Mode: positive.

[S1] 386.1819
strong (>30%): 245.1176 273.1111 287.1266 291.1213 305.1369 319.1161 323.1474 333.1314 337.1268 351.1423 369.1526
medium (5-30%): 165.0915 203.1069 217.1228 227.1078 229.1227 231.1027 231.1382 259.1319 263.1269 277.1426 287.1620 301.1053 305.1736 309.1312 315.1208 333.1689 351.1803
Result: By mass alone: 165.0915 C10H13O2+. It comes off at 5.5 min.

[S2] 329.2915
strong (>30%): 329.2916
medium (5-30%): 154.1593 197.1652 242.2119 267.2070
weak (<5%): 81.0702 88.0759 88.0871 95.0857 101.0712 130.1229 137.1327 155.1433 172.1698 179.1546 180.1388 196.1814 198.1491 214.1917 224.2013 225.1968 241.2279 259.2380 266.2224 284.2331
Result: By mass alone: 172.1698 C10H22NO+, 154.1593 C10H20N+, 130.1229 C7H16NO+, 95.0857 C7H11+, 88.0759 C4H10NO+, 81.0702 C6H9+. It comes off at 5.6 min.

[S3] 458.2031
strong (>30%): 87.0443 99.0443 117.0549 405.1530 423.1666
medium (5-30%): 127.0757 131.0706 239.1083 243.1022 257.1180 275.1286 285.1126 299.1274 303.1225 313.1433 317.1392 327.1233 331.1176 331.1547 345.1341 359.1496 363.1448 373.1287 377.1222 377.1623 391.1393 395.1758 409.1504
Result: By mass alone: 131.0706 C6H11O3+, 127.0757 C7H11O2+, 117.0549 C5H9O3+, 99.0443 C5H7O2+, 87.0443 C4H7O2+. It comes off at 5.6 min.

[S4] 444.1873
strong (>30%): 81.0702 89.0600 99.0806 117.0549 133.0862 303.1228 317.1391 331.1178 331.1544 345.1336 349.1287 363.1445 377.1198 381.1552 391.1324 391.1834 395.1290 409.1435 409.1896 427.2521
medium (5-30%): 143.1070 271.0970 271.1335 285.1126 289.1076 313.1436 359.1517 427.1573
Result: By mass alone: 143.1070 C8H15O2+, 133.0862 C6H13O3+, 117.0549 C5H9O3+, 99.0806 C6H11O+, 89.0600 C4H9O2+, 81.0702 C6H9+. It comes off at 5.6 min.

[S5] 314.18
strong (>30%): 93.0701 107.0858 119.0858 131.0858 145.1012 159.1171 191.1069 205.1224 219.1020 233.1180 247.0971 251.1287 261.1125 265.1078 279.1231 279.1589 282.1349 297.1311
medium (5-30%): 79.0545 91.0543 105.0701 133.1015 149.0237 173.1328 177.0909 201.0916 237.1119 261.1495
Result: By mass alone: 133.1015 C10H13+, 119.0858 C9H11+, 107.0858 C8H11+, 105.0701 C8H9+, 93.0701 C7H9+, 91.0543 C7H7+, 79.0545 C6H7+. It comes off at 5.6 min.

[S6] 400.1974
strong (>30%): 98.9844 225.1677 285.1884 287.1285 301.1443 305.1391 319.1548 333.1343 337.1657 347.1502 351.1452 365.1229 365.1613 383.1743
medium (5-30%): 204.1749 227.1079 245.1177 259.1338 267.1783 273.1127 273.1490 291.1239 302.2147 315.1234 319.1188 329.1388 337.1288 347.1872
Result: No confident match or formula. It comes off at 5.6 min.

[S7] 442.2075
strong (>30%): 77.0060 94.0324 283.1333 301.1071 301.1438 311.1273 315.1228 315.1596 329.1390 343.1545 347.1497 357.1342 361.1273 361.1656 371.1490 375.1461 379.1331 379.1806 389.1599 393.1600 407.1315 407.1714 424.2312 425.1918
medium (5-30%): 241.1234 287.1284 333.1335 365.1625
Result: Unassigned. It comes off at 5.7 min.

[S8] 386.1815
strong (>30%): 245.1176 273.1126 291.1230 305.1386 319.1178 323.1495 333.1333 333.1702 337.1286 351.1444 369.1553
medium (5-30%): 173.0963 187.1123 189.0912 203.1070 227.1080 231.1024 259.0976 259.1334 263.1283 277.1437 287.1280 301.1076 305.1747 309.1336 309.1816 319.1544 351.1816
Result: Not annotated. It comes off at 5.7 min.

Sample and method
Source given for the study: environmental samples
Instrument: Q Exactive
Preparation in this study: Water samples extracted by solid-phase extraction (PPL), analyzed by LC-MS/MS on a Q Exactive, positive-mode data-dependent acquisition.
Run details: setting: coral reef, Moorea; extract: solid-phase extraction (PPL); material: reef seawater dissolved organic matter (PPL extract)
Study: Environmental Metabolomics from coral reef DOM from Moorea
